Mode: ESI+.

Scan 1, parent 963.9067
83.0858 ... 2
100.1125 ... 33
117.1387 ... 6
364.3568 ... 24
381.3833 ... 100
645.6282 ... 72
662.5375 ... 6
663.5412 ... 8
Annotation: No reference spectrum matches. No formula scored well. By mass alone: 117.1387 C6H17N2+, 100.1125 C6H14N+. RT = 19.5 min

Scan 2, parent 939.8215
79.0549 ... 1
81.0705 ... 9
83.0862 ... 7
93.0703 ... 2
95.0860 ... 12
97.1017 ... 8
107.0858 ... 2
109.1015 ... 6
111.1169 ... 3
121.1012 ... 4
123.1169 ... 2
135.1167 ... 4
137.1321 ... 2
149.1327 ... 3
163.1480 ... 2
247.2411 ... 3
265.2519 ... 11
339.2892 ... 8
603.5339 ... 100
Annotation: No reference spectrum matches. No formula scored well. By mass alone: 109.1015 C8H13+, 97.1017 C7H13+, 95.0860 C7H11+, 83.0862 C6H11+, 81.0705 C6H9+. RT = 19.5 min

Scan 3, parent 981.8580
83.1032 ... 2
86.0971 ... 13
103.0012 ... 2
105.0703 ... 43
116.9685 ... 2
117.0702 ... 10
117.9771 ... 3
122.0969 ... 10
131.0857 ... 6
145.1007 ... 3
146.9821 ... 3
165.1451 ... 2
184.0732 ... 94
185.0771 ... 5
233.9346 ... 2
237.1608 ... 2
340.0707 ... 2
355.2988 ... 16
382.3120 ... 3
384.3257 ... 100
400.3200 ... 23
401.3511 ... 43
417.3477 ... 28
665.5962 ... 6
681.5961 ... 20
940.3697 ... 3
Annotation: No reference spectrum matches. No formula scored well. By mass alone: 131.0857 C10H11+, 122.0969 C8H12N+, 117.0702 C9H9+, 105.0703 C8H9+, 86.0971 C5H12N+. RT = 19.5 min

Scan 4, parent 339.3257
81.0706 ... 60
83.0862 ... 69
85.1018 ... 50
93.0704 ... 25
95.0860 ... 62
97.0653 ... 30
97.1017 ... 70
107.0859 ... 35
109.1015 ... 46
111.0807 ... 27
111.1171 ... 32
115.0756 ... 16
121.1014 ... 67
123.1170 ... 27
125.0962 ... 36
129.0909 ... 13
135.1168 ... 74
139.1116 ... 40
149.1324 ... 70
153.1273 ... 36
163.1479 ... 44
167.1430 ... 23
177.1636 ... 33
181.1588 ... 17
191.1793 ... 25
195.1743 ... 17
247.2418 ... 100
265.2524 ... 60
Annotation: The ion is C22H43O2+. Class: Fatty Acyls. Confidence 1.00. RT = 19.5 min.
Fragment ions: 195.1743 C13H23O+; 181.1588 C12H21O+; 177.1636 C13H21+; 167.1430 C11H19O+; 163.1479 C12H19+; 153.1273 C10H17O+; 149.1324 C11H17+; 139.1116 C9H15O+; 135.1168 C10H15+; 129.0909 C7H13O2+; 125.0962 C8H13O+; 123.1170 C9H15+; 121.1014 C9H13+; 115.0756 C6H11O2+; 111.1171 C8H15+; 111.0807 C7H11O+; 109.1015 C8H13+; 107.0859 C8H11+; 97.1017 C7H13+; 97.0653 C6H9O+; 95.0860 C7H11+; 93.0704 C7H9+; 85.1018 C6H13+; 83.0862 C6H11+; 81.0706 C6H9+

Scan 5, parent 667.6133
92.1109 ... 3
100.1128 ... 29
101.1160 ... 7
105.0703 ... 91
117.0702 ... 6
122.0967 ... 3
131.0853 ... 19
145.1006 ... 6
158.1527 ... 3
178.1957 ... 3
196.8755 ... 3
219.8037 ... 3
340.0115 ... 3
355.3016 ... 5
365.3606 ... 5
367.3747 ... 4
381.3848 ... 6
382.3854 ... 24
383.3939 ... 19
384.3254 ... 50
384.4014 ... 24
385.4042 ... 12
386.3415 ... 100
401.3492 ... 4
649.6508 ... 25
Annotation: Ion formula probably C44H79N2O2+. Another ion of the same compound would help confirm this. RT = 19.6 min

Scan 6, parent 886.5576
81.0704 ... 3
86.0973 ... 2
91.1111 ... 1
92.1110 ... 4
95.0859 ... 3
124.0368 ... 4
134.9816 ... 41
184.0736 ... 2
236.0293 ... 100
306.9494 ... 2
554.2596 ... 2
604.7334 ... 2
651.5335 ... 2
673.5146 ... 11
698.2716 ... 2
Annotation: A weak lead: PC 40:7;O2, C48H82NO10P, [M+Na]+. Another ion of the same compound would help confirm this. Confidence 0.69. RT = 19.6 min.
Fragment ions: 134.9816 CH5NaO4P+; 124.0368 C4H7NNaO2+

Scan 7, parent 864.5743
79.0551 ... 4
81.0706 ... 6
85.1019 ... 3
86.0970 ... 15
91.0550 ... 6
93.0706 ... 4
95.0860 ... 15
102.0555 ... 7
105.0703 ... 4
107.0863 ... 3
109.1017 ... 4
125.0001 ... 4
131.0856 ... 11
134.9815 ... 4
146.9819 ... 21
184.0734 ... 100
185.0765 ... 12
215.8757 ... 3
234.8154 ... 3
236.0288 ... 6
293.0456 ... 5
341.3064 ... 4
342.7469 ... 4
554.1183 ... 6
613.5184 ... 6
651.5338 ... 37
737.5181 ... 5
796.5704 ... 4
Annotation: Likely the lipid PC 40:7;O2 (C48H82NO10P, [M+H]+). Confidence 0.76. RT = 19.6 min.
Fragment ions: 651.5338 C36H76O7P+; 293.0456 C17H9O5+; 184.0734 C5H15NO4P+; 131.0856 C10H11+; 102.0555 C4H8NO2+; 95.0860 C7H11+; 93.0706 C7H9+; 91.0550 C7H7+; 86.0970 C5H12N+; 81.0706 C6H9+

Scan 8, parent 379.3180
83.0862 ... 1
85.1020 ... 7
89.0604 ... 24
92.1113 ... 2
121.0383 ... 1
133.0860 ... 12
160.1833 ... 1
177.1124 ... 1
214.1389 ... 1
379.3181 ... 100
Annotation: Ion formula probably C22H44NaO3+. Confidence 0.59. RT = 19.7 min.
Fragment ions: 379.3181 C22H44NaO3+ (precursor); 85.1020 C6H13+

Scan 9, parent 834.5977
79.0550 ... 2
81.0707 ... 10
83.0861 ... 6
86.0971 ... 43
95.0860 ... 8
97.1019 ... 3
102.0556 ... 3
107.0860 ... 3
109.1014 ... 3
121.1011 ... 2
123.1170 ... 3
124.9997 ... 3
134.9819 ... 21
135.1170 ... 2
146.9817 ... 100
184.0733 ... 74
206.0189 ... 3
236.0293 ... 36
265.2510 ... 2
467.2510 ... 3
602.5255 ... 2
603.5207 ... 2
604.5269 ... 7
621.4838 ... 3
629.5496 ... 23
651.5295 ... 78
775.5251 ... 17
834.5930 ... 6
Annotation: Ion C46H86NNaO8P+, likely [M+Na]+ of C46H86NO8P; structure open. Class: Glycerophospholipids. Confidence 0.80. RT = 19.8 min.
Fragment ions: 834.5930 C46H86NNaO8P+ (precursor); 775.5251 C43H77NaO8P+ (C3H9N lost); 629.5496 C39H74NaO4+; 146.9817 C2H5NaO4P+; 134.9819 CH5NaO4P+; 95.0860 C7H11+; 86.0971 C5H12N+; 83.0861 C6H11+; 81.0707 C6H9+

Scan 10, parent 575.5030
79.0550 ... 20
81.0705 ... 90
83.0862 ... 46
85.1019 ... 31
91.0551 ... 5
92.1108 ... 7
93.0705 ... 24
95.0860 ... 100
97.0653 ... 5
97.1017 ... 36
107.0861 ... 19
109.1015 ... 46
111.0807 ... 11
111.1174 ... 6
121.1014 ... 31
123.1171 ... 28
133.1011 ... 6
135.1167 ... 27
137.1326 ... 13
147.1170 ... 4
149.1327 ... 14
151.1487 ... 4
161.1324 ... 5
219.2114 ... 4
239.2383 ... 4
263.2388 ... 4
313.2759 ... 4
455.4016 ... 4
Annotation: Ion formula probably C37H67O4+. The call may need more than this one scan. Confidence 0.67. RT = 19.8 min.
Fragment ions: 263.2388 C18H31O+; 239.2383 C16H31O+; 161.1324 C12H17+; 151.1487 C11H19+; 149.1327 C11H17+; 137.1326 C10H17+; 135.1167 C10H15+; 133.1011 C10H13+; 123.1171 C9H15+; 121.1014 C9H13+; 111.1174 C8H15+; 111.0807 C7H11O+; 109.1015 C8H13+; 107.0861 C8H11+; 97.1017 C7H13+; 97.0653 C6H9O+; 95.0860 C7H11+; 93.0705 C7H9+; 91.0551 C7H7+; 85.1019 C6H13+; 83.0862 C6H11+; 81.0705 C6H9+; 79.0550 C6H7+

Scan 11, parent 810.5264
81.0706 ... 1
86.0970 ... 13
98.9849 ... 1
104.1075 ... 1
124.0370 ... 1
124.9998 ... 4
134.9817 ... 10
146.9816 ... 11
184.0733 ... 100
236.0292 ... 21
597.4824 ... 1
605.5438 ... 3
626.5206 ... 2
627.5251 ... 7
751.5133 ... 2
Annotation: Ion formula probably C42H78NNaO10P+. Another ion of the same compound would help confirm this. Confidence 0.74. RT = 19.8 min.
Fragment ions: 146.9816 C2H5NaO4P+; 134.9817 CH5NaO4P+; 86.0970 C5H12N+

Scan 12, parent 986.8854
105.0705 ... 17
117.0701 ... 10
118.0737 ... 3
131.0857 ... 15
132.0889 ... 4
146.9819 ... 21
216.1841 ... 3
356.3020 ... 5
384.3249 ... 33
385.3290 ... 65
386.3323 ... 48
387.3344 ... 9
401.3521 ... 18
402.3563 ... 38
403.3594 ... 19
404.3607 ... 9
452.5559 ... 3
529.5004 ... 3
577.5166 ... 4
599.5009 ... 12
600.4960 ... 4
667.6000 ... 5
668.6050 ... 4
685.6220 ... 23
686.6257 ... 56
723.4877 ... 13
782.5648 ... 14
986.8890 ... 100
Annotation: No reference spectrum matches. No formula scored well. By mass alone: 131.0857 C10H11+, 117.0701 C9H9+, 105.0705 C8H9+. RT = 19.8 min

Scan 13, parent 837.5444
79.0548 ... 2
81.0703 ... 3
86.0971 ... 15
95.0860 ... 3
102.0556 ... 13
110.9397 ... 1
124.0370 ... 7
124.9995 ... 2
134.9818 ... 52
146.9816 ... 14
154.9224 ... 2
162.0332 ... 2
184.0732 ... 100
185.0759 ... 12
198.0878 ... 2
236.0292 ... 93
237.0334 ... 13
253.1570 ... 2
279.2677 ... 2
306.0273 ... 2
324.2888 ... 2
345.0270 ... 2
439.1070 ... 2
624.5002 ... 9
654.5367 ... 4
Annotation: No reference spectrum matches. No formula scored well. By mass alone: 102.0556 C4H8NO2+, 86.0971 C5H12N+. RT = 20.0 min

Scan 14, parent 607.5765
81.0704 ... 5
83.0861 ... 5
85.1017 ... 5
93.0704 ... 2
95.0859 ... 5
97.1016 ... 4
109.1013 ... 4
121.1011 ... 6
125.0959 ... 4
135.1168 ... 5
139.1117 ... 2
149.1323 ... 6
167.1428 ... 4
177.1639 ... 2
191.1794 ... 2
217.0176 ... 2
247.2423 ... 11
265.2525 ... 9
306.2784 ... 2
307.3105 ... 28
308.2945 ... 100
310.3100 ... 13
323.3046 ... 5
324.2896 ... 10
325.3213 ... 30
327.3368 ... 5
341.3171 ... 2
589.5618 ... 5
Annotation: Ion C38H75N2O3+, likely [M+H]+ of C38H74N2O3; structure open. RT = 20.0 min

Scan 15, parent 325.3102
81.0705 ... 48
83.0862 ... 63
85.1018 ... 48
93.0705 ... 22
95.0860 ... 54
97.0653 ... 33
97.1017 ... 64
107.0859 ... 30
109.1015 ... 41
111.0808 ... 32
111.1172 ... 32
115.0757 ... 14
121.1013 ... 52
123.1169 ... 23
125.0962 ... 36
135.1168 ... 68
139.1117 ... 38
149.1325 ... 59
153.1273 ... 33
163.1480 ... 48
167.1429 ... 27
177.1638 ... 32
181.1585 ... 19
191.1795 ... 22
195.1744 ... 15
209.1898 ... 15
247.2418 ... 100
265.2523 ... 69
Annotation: The ion is C21H41O2+. Class: Fatty Acyls. Confidence 1.00. RT = 20.1 min.
Fragment ions: 209.1898 C14H25O+; 195.1744 C13H23O+; 181.1585 C12H21O+; 177.1638 C13H21+; 167.1429 C11H19O+; 163.1480 C12H19+; 153.1273 C10H17O+; 149.1325 C11H17+; 139.1117 C9H15O+; 135.1168 C10H15+; 125.0962 C8H13O+; 123.1169 C9H15+; 121.1013 C9H13+; 115.0757 C6H11O2+; 111.1172 C8H15+; 111.0808 C7H11O+; 109.1015 C8H13+; 107.0859 C8H11+; 97.1017 C7H13+; 97.0653 C6H9O+; 95.0860 C7H11+; 93.0705 C7H9+; 85.1018 C6H13+; 83.0862 C6H11+; 81.0705 C6H9+

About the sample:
Sample origin: Homo sapiens
Instrument: Exactive (Thermo Scientific)
Preparation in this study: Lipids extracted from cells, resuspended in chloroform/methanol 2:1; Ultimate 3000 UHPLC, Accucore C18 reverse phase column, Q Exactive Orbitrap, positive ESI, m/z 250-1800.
Material: hepatoma cells
Extract: chloroform/methanol
Strain: HepG2
Treatment: untreated control
Study: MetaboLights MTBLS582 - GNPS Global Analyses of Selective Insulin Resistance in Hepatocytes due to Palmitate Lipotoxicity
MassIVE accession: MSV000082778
